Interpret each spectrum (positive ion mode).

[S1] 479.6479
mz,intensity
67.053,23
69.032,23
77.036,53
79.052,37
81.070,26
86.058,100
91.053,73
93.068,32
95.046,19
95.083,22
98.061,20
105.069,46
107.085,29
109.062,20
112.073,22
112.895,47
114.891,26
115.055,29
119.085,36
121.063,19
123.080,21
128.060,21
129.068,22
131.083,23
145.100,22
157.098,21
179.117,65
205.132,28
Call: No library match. Formula: undetermined. Low-mass fragments fit 123.080 C8H11O+, 115.055 C9H7+, 81.070 C6H9+. RT 6.1 min.

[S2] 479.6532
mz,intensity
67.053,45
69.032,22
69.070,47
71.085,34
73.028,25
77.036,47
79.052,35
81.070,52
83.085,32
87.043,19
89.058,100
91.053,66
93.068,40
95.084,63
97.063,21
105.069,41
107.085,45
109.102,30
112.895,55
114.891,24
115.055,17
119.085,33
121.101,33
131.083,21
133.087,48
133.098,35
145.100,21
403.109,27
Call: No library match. Formula: undetermined. Low-mass fragments fit 121.101 C9H13+, 115.055 C9H7+, 81.070 C6H9+, 73.028 C3H5O2+, 69.070 C5H9+. RT 11.5 min.

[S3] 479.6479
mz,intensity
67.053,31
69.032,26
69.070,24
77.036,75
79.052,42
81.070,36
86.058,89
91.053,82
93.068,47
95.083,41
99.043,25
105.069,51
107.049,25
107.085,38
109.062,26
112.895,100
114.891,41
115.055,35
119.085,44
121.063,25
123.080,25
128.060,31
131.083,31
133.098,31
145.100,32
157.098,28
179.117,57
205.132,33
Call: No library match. Formula: undetermined. Low-mass fragments fit 123.080 C8H11O+, 115.055 C9H7+, 107.049 C7H7O+, 81.070 C6H9+, 69.070 C5H9+. RT 7.6 min.

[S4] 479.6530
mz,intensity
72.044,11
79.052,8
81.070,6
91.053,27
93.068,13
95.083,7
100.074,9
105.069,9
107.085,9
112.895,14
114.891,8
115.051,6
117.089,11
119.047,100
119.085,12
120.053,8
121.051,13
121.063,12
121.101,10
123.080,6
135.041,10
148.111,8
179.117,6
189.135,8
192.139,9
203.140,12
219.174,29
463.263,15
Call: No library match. Formula: undetermined. Low-mass fragments fit 123.080 C8H11O+, 121.051 C5H5N4+, 81.070 C6H9+, 72.044 C3H6NO+. RT 8.2 min.

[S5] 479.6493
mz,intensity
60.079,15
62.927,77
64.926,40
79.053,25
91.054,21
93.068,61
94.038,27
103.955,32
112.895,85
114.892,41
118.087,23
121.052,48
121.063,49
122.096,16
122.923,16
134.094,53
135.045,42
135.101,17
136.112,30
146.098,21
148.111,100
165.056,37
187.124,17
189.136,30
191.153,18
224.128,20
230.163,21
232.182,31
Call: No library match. Formula: undetermined. Low-mass fragments fit 136.112 C9H14N+, 135.101 C6H15O3+, 122.096 C8H12N+. RT 13.8 min.

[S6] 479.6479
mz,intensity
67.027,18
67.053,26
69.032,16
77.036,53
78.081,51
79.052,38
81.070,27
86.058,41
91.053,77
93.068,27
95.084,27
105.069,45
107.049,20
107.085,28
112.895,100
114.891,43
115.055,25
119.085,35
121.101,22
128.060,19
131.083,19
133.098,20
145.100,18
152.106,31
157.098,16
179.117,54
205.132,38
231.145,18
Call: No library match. Formula: undetermined. Low-mass fragments fit 115.055 C9H7+, 107.049 C7H7O+, 81.070 C6H9+. RT 8.5 min.

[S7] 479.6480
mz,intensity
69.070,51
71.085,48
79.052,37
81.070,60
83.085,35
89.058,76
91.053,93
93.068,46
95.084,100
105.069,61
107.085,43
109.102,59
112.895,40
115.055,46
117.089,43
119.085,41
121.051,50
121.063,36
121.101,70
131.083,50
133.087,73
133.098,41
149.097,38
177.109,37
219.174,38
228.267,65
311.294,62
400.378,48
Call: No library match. Formula: undetermined. Low-mass fragments fit 121.101 C9H13+, 121.051 C5H5N4+, 115.055 C9H7+, 81.070 C6H9+, 69.070 C5H9+. RT 11.5 min.

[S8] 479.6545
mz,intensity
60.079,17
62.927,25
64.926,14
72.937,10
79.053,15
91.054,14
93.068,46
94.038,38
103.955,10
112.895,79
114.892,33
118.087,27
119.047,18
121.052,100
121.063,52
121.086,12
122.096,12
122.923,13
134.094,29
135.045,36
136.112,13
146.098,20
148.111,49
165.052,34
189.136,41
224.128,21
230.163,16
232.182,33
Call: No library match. Formula: undetermined. Low-mass fragments fit 136.112 C9H14N+, 122.096 C8H12N+, 121.086 C5H13O3+. RT 13.9 min.

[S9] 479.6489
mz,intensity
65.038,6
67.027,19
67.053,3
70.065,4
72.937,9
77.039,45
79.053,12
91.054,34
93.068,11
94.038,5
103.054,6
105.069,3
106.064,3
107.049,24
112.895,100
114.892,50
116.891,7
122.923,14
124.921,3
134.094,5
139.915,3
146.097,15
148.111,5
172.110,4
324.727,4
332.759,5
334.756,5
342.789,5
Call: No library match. Formula: undetermined. Low-mass fragments fit 107.049 C7H7O+, 103.054 C8H7+. RT 0.5 min.

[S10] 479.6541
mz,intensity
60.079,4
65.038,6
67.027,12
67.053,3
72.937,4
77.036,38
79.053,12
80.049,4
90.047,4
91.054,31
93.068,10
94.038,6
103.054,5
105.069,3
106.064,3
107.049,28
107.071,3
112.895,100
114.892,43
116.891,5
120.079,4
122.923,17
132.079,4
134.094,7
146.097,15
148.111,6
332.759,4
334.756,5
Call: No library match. Formula: undetermined. Low-mass fragments fit 107.049 C7H7O+, 103.054 C8H7+. RT 0.5 min.

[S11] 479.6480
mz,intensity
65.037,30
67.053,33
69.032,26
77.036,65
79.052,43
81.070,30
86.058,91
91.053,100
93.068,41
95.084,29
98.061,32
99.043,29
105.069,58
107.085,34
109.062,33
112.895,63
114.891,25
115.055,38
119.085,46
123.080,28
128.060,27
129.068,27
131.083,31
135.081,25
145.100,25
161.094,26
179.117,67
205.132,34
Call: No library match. Formula: undetermined. Low-mass fragments fit 135.081 C9H11O+, 123.080 C8H11O+, 115.055 C9H7+, 81.070 C6H9+. RT 5.5 min.

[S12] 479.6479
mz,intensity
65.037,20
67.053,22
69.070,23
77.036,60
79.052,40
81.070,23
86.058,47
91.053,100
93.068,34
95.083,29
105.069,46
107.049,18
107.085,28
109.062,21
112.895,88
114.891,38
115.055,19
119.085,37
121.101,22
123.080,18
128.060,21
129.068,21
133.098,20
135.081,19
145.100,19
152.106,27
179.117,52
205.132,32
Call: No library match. Formula: undetermined. Low-mass fragments fit 135.081 C9H11O+, 123.080 C8H11O+, 115.055 C9H7+, 107.049 C7H7O+, 81.070 C6H9+, 69.070 C5H9+. RT 8.1 min.

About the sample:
Organism listed for the study: Water
Preparation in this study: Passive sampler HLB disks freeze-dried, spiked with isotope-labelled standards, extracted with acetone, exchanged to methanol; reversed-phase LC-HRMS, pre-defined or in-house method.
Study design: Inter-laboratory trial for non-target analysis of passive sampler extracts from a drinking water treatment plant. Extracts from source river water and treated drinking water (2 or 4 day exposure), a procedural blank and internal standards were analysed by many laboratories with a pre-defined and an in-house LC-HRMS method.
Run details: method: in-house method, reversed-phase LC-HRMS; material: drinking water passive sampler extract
